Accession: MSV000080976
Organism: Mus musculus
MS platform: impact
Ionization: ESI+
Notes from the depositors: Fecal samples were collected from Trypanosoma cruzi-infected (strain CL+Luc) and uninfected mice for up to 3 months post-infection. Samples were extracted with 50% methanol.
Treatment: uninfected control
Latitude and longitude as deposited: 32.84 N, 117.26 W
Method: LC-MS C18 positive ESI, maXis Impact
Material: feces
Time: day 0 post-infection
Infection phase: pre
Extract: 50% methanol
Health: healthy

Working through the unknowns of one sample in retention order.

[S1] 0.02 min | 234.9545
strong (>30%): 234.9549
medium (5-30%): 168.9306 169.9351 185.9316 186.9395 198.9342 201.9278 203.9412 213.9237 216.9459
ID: Likely inorganic or metal-containing ion.

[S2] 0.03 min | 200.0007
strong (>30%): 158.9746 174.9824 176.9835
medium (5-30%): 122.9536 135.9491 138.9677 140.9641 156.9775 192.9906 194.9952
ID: Likely inorganic or metal-containing ion.

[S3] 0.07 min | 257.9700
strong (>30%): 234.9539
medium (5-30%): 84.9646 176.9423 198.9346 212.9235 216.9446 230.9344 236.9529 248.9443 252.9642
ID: Likely inorganic or metal-containing ion.

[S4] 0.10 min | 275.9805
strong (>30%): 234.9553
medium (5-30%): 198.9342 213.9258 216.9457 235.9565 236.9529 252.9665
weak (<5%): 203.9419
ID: Likely inorganic or metal-containing ion.

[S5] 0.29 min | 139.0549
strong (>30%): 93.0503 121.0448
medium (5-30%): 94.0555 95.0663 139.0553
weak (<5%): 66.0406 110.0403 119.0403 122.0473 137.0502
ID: Losses from the precursor: H2O to 121.0448, CH2O2 to 93.0503. No confident formula. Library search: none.

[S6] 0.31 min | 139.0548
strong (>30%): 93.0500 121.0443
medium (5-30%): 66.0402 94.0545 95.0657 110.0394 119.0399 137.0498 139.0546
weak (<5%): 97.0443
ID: Losses from the precursor: H2O to 121.0443, CO2 to 95.0657, CH2O2 to 93.0500. Candidate ion formulas, none certain: C3H11N2O2S+ (46% of fragment height). Top candidate: [M+H]+ of C3H10N2O2S. If C3H11N2O2S+: assigned ions: 121.0443 C3H9N2OS+, 93.0500 C2H9N2S+. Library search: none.

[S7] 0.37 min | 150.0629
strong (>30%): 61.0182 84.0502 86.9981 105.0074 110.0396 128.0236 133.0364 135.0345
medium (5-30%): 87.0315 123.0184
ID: Losses from the precursor: NH3 to 133.0364. No confident formula. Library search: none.

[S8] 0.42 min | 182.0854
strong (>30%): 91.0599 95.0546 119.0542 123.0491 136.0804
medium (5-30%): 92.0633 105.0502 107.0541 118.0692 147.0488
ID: Losses from the precursor: CH2O2 to 136.0804, C2H5NO2 to 107.0541. No confident formula. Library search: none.

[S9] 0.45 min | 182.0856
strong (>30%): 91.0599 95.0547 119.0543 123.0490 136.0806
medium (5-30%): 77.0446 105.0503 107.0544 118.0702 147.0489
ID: Losses from the precursor: CH2O2 to 136.0806, C2H5NO2 to 107.0544. No confident formula. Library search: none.

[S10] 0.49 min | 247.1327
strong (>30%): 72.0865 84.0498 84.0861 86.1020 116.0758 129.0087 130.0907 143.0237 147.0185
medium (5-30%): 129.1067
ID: No confident formula. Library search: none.

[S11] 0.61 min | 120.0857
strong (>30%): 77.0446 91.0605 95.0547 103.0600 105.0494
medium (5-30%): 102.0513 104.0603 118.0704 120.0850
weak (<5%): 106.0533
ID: Ion formula probably C5H14NS+. The call may need more than this one scan. Some main peaks are unassigned, so the spectrum may be mixed.

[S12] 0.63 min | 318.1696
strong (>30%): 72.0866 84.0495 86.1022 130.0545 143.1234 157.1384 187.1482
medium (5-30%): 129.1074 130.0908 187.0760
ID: No confident formula. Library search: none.

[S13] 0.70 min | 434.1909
strong (>30%): 169.1014 [C13H13+] 434.1908 [C17H32N5O4S2+ precursor]
medium (5-30%): 120.0861 [C5H14NS+] 127.0915 137.0503 147.1178 [C11H15+] 201.0736 [C13H13S+] 306.1339 [C12H24N3O2S2+] 323.1583 392.1814 [C15H30N5O3S2+ loss of C2H2O]
ID: C17H32N5O4S2+; most likely C17H31N5O4S2 as [M+H]+. No structure assigned. A better scan would help confirm this.

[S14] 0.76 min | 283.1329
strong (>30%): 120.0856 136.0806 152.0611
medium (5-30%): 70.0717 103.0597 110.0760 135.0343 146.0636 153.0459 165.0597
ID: Ion formula probably C13H19N2O5+.

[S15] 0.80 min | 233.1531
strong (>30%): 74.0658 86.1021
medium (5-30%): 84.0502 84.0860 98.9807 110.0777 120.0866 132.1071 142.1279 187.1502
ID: Ion formula probably C10H21N2O4+. A better scan would help confirm this. Some main peaks are unassigned, so the spectrum may be mixed.

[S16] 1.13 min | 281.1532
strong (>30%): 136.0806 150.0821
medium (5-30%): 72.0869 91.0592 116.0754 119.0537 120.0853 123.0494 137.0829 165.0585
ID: C14H21N2O4+; most likely C14H20N2O4 as [M+H]+. No structure assigned. Some main peaks are unassigned, so the spectrum may be mixed.

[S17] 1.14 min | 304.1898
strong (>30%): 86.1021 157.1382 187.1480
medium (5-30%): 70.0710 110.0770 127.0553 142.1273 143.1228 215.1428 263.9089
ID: C13H26N3O5+; most likely C13H25N3O5 as [M+H]+. No structure assigned. Some main peaks are unassigned, so the spectrum may be mixed.

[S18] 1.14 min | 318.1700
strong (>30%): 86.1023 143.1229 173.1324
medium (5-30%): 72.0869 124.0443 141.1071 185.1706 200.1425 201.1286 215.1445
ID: Ion formula probably C13H24N3O6+. A better scan would help confirm this. Some main peaks are unassigned, so the spectrum may be mixed.

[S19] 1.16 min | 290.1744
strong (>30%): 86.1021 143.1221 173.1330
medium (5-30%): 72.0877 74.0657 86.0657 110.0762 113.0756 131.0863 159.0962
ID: No confident formula. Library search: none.

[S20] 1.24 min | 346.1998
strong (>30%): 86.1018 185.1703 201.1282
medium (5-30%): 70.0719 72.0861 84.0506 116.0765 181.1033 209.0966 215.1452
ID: Ion formula C15H28N3O6+; adduct and structure open. A better scan would help confirm this. Some main peaks are unassigned, so the spectrum may be mixed.

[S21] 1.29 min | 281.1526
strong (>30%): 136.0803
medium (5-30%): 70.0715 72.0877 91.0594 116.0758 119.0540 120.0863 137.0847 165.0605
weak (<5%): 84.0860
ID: C14H21N2O4+; most likely C14H20N2O4 as [M+H]+. No structure assigned. Some main peaks are unassigned, so the spectrum may be mixed.

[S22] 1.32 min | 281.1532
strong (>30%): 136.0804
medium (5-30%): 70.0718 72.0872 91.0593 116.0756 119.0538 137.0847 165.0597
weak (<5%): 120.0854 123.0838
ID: C14H21N2O4+; most likely C14H20N2O4 as [M+H]+. No structure assigned. Some main peaks are unassigned, so the spectrum may be mixed.

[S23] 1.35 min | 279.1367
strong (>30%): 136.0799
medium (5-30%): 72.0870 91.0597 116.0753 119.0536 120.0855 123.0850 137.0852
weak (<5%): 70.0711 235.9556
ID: Ion formula probably C14H19N2O4+. A better scan would help confirm this. Some main peaks are unassigned, so the spectrum may be mixed.

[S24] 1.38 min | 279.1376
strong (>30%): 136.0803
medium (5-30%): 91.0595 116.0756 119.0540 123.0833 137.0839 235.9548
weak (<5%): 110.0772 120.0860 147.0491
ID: Ion formula probably C14H19N2O4+. A better scan would help confirm this. Some main peaks are unassigned, so the spectrum may be mixed.

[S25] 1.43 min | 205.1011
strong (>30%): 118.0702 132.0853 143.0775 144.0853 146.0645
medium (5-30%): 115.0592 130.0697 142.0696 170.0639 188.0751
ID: C11H13N2O2+; most likely C11H12N2O2 as [M+H]+. No structure assigned. Some main peaks are unassigned, so the spectrum may be mixed.

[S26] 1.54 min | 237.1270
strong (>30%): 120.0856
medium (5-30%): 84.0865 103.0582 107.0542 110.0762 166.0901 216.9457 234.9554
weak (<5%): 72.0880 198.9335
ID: Candidate ion formulas, none certain: C9H21N2O3S+ (45% of fragment height). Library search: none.

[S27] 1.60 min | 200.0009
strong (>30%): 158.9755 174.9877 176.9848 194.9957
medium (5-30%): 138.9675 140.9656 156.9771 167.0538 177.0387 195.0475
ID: Likely inorganic or metal-containing ion.

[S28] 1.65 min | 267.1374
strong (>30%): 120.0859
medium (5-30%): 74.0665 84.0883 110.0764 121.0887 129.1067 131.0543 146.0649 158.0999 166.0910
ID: Ion formula probably C13H19N2O4+. A better scan would help confirm this. Some main peaks are unassigned, so the spectrum may be mixed.

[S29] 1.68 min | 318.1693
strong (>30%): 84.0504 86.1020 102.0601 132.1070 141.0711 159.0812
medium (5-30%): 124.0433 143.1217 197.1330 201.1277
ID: Ion formula probably C13H24N3O6+. A better scan would help confirm this. Some main peaks are unassigned, so the spectrum may be mixed.

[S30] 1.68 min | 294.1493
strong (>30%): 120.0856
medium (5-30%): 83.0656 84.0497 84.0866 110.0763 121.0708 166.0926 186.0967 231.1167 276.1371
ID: Candidate ion formulas, none certain: C11H24N3O4S+ (46% of fragment height). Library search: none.

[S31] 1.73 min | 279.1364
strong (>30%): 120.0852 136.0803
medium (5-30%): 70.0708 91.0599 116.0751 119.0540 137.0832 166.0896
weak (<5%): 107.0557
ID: Ion formula probably C14H19N2O4+. A better scan would help confirm this. Some main peaks are unassigned, so the spectrum may be mixed.

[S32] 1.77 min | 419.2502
strong (>30%): 173.1324 [C13H17+] 201.1265
medium (5-30%): 72.0873 86.1009 143.1210 174.1331 185.1672 [C10H21N2O+] 187.1497 [C14H19+] 189.0890 [C7H13N2O4+] 219.1359 [C9H19N2O4+]
ID: C18H35N4O7+; most likely C18H34N4O7 as [M+H]+. No structure assigned.

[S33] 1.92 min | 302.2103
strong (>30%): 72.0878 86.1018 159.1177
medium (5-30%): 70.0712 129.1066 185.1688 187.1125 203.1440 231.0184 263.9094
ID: Ion formula probably C14H28N3O4+. A better scan would help confirm this. Some main peaks are unassigned, so the spectrum may be mixed.

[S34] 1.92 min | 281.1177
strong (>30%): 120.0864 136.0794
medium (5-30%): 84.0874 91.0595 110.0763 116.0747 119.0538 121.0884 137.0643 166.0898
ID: Candidate ion formulas, none certain: C10H21N2O5S+ (65% of fragment height). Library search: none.
